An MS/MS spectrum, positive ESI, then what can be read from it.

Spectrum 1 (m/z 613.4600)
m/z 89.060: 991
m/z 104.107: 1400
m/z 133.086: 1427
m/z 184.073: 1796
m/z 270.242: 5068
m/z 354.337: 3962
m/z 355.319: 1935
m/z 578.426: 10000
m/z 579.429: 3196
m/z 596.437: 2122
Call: Small ions: 104.107 C5H14NO+, 89.060 C4H9O2+. No confident formula. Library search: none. RT = 15.2 min

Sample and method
Organism or sample type: Theonella swinhoei
Mass spectrometer: Q Exactive
Preparation in this study: Sponge extracts analysed by LC-MS on a Q Exactive; extraction phases and collision energy settings varied between runs.
Study: Theonella swinhoei (white chemotype)
Accession: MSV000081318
